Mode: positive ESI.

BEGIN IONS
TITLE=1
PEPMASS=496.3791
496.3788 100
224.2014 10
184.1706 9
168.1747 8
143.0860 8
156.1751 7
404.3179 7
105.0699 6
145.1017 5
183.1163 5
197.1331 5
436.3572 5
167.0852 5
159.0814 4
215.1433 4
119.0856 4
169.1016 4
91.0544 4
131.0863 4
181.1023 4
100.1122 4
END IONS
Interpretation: Ion formula probably C32H50NO3+. Confidence 0.82. tR 15.3 min.
Fragment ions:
- 496.3788 C32H50NO3+ precursor
- 436.3572 C30H46NO+ loss of C2H4O2
- 404.3179 C25H42NO3+ loss of C7H8
- 224.2014 C14H26NO+
- 215.1433 C15H19O+
- 197.1331 C15H17+
- 184.1706 C11H22NO+
- 183.1163 C14H15+
- 181.1023 C14H13+
- 169.1016 C13H13+
- 168.1747 C11H22N+
- 167.0852 C13H11+
- 159.0814 C11H11O+
- 156.1751 C10H22N+
- 145.1017 C11H13+
- 143.0860 C11H11+
- 131.0863 C10H11+
- 119.0856 C9H11+
- 105.0699 C8H9+
- 100.1122 C6H14N+
- 91.0544 C7H7+

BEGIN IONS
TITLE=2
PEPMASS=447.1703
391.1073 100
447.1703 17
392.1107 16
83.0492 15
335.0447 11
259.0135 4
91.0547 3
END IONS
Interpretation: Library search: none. Candidate ion formulas, none certain: C29H23N2O3+ (score 0.38, explains 84%); C21H27N4O5S+ (score 0.35, explains 84%). Losses from the precursor: C4H8 to 391.1073. tR 14.3 min.

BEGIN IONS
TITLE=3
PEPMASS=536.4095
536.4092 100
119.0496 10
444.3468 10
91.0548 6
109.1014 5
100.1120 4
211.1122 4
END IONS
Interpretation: Ion formula probably C35H54NO3+. Confidence 0.59. tR 15.1 min.
Fragment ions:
- 536.4092 C35H54NO3+ precursor
- 444.3468 C28H46NO3+ loss of C7H8
- 211.1122 C15H15O+
- 119.0496 C8H7O+
- 109.1014 C8H13+
- 100.1120 C6H14N+
- 91.0548 C7H7+

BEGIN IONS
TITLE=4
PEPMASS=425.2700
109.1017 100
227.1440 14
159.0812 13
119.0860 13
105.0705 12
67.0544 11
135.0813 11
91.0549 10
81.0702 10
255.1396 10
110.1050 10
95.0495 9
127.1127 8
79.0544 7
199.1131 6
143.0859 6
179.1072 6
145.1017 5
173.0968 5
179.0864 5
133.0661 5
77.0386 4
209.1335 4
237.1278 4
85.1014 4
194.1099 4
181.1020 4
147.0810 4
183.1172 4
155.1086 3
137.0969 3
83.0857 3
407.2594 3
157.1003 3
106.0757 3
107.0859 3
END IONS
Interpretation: Tentatively Apo-10a(2)-fucoxanthinal, CC(C=CC=O)=CC=CC=C(C)C=CC=C(C)C(=O)CC12OC1(C)CC(O)CC2(C)C or a related isomer (C27H36O4, [M+H]+). Class: Prenol lipids. Confidence 0.51. tR 15.4 min.
Ranked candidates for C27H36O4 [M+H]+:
- Apo-10a(2)-fucoxanthinal, CC(C=CC=O)=CC=CC=C(C)C=CC=C(C)C(=O)CC12OC1(C)CC(O)CC2(C)C 40%
- CC(C=CC=O)=CC=CC=C(C)C=CC=C(C)C(=O)CC(=O)C1(C)CC(O)CC1(C)C (in silico) 5%
- other 55%
Fragment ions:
- 255.1396 C17H19O2+
- 237.1278 C17H17O+
- 227.1440 C16H19O+
- 209.1335 C16H17+
- 179.1072 C11H15O2+
- 179.0864 C14H11+
- 173.0968 C12H13O+
- 159.0812 C11H11O+
- 145.1017 C11H13+
- 143.0859 C11H11+
- 135.0813 C9H11O+
- 127.1127 C8H15O+
- 119.0860 C9H11+
- 109.1017 C8H13+
- 105.0705 C8H9+
- 95.0495 C6H7O+
- 91.0549 C7H7+
- 85.1014 C6H13+
- 81.0702 C6H9+
- 79.0544 C6H7+
- 77.0386 C6H5+
- 67.0544 C5H7+

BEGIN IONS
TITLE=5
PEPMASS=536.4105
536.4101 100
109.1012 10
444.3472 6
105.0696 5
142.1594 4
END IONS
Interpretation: Ion formula probably C35H54NO3+. Confidence 0.69. tR 14.9 min.
Ranked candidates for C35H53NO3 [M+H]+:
- CC12CCC3C(C(CCCCCCCC(=O)NCCc4ccccc4)CC4CC(=O)CCC43C)C1CCC2O 12%
- other 88%
Fragment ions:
- 536.4101 C35H54NO3+ precursor
- 444.3472 C28H46NO3+ loss of C7H8
- 142.1594 C9H20N+
- 109.1012 C8H13+
- 105.0696 C8H9+

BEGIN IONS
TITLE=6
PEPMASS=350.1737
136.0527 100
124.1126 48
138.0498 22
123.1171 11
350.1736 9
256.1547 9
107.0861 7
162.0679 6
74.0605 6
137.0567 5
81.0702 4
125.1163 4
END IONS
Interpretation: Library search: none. Formula: undetermined. Small ions: 124.1126 C8H14N+, 123.1171 C9H15+, 107.0861 C8H11+, 74.0605 C3H8NO+. tR 15.3 min.

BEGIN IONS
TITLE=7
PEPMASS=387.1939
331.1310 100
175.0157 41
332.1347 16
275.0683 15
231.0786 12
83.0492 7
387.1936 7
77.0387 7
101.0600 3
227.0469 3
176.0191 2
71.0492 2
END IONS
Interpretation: Ion formula probably C19H32O6P+. Confidence 0.66. tR 13.8 min.
Ranked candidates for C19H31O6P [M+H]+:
- CC(C)(C)c1ccc(OP2(=O)OCC(CO)(CO)CO2)c(C(C)(C)C)c1 (in silico) 18%
- other 82%
Fragment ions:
- 387.1936 C19H32O6P+ precursor
- 331.1310 C15H24O6P+ loss of C4H8
- 275.0683 C11H16O6P+
- 231.0786 C10H16O4P+
- 175.0157 C6H8O4P+
- 83.0492 C5H7O+
- 77.0387 C6H5+

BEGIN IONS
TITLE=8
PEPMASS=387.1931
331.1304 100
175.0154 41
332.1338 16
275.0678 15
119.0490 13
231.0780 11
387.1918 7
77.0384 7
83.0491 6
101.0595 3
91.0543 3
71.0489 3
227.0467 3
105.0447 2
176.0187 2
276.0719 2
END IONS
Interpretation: Ion formula probably C21H27N2O5+. This scan alone may not settle the call. Confidence 0.69. tR 13.8 min.
Fragment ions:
- 387.1918 C21H27N2O5+ precursor
- 331.1304 C17H19N2O5+ loss of C4H8
- 275.0678 C13H11N2O5+
- 119.0490 C8H7O+
- 83.0491 C5H7O+
- 77.0384 C6H5+

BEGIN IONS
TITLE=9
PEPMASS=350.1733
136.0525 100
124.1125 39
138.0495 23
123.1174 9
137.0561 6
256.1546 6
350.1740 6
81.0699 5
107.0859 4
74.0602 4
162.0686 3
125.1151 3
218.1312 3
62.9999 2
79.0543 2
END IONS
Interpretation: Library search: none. Candidate ion formulas, none certain: C15H29NO6P+ (score 0.15, explains 78%). Small ions: 124.1125 C8H14N+, 123.1174 C9H15+. tR 15.4 min.

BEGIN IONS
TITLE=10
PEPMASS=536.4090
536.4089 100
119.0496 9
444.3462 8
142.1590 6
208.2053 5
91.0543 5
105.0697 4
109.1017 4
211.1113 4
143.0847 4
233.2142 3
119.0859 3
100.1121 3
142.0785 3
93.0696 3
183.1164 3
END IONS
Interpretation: Ion formula probably C35H54NO3+. Confidence 0.77. tR 15.1 min.
Fragment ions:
- 536.4089 C35H54NO3+ precursor
- 444.3462 C28H46NO3+ loss of C7H8
- 233.2142 C16H27N+•
- 211.1113 C15H15O+
- 208.2053 C14H26N+
- 183.1164 C14H15+
- 143.0847 C11H11+
- 142.1590 C9H20N+
- 142.0785 C11H10+•
- 119.0859 C9H11+
- 119.0496 C8H7O+
- 109.1017 C8H13+
- 105.0697 C8H9+
- 100.1121 C6H14N+
- 93.0696 C7H9+
- 91.0543 C7H7+

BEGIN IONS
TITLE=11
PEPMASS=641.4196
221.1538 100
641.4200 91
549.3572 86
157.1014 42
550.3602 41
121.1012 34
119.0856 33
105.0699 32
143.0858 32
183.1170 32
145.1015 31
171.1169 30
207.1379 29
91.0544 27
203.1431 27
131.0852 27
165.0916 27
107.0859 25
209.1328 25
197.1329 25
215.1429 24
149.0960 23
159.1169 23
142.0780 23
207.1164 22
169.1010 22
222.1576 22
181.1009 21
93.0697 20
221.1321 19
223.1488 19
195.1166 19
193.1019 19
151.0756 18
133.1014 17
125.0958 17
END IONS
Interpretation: Likely formula C42H56O5 ([M+H]+, ion C42H57O5+). This scan alone may not settle the call. Confidence 0.72. tR 16.5 min.
Ranked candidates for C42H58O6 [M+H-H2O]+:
- Fucoxanthin, CC(=O)OC1CC(C)(C)C(=C=CC(C)=CC=CC(C)=CC=CC=C(C)C=CC=C(C)C(=O)CC23OC2(C)CC(O)CC3(C)C)C(C)(O)C1 18%
- other 82%
Fragment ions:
- 641.4200 C42H57O5+ precursor
- 549.3572 C35H49O5+ loss of C7H8
- 223.1488 C17H19+
- 221.1538 C14H21O2+
- 221.1321 C17H17+
- 215.1429 C15H19O+
- 209.1328 C16H17+
- 207.1379 C13H19O2+
- 207.1164 C16H15+
- 203.1431 C14H19O+
- 197.1329 C15H17+
- 195.1166 C15H15+
- 193.1019 C15H13+
- 183.1170 C14H15+
- 181.1009 C14H13+
- 171.1169 C13H15+
- 169.1010 C13H13+
- 165.0916 C10H13O2+
- 159.1169 C12H15+
- 157.1014 C12H13+
- 151.0756 C9H11O2+
- 149.0960 C10H13O+
- 145.1015 C11H13+
- 143.0858 C11H11+
- 142.0780 C11H10+•
- 133.1014 C10H13+
- 131.0852 C10H11+
- 125.0958 C8H13O+
- 121.1012 C9H13+
- 119.0856 C9H11+
- 107.0859 C8H11+
- 105.0699 C8H9+
- 93.0697 C7H9+
- 91.0544 C7H7+

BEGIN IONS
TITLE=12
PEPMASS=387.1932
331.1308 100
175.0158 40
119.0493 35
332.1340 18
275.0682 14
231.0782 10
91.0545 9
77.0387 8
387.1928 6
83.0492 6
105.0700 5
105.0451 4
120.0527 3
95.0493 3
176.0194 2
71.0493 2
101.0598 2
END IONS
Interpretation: Ion formula probably C21H27N2O5+. This scan alone may not settle the call. Confidence 0.70. tR 13.8 min.
Fragment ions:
- 387.1928 C21H27N2O5+ precursor
- 331.1308 C17H19N2O5+ loss of C4H8
- 119.0493 C8H7O+
- 105.0700 C8H9+
- 91.0545 C7H7+
- 83.0492 C5H7O+
- 77.0387 C6H5+

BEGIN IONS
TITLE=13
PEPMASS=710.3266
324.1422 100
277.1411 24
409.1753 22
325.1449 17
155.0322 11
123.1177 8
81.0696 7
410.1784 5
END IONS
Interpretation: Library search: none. Formula: undetermined. Small ions: 123.1177 C9H15+, 81.0696 C6H9+. tR 13.9 min.

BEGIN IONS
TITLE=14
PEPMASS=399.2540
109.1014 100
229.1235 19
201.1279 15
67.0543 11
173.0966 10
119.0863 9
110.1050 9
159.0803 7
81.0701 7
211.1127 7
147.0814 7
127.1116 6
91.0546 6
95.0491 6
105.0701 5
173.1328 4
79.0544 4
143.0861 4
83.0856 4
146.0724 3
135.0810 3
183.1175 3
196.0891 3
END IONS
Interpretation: Tentatively CC(C=O)=CC=CC=C(C)C=CC=C(C)C(O)=CC(=O)C1(C)CC(O)CC1(C)C or a related isomer (C25H34O4, [M+H]+). Confidence 0.50. tR 14.8 min.
Ranked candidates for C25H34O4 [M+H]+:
- Apo-12a(2)-fucoxanthinal, CC(C=O)=CC=CC=C(C)C=CC=C(C)C(=O)CC12OC1(C)CC(O)CC2(C)C 30%
- CC(C=O)=CC=CC=C(C)C=CC=C(C)C(O)=CC(=O)C1(C)CC(O)CC1(C)C 17%
- other 53%
Fragment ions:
- 229.1235 C15H17O2+
- 211.1127 C15H15O+
- 201.1279 C14H17O+
- 173.1328 C13H17+
- 173.0966 C12H13O+
- 159.0803 C11H11O+
- 147.0814 C10H11O+
- 127.1116 C8H15O+
- 119.0863 C9H11+
- 109.1014 C8H13+
- 105.0701 C8H9+
- 95.0491 C6H7O+
- 91.0546 C7H7+
- 81.0701 C6H9+
- 79.0544 C6H7+
- 67.0543 C5H7+

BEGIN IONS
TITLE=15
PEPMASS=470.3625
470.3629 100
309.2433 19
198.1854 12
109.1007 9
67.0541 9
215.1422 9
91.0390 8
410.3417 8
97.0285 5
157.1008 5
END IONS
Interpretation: Ion formula probably C30H48NO3+. Confidence 0.85. tR 14.6 min.
Fragment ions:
- 470.3629 C30H48NO3+ precursor
- 410.3417 C28H44NO+ loss of C2H4O2
- 309.2433 C19H33O3+
- 198.1854 C12H24NO+
- 157.1008 C12H13+
- 109.1007 C8H13+
- 97.0285 C5H5O2+
- 91.0390 C3H7O3+
- 67.0541 C5H7+

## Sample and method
Organism or sample type: Pseudo-nitzschia multistriata
Mass spectrometer: Bruker Daltonics maXis series
Study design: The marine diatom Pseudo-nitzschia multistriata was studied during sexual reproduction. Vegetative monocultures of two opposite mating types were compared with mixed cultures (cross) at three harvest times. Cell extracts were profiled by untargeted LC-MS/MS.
Sample: material: cell pellet endo-metabolites; medium: artificial sea water
Data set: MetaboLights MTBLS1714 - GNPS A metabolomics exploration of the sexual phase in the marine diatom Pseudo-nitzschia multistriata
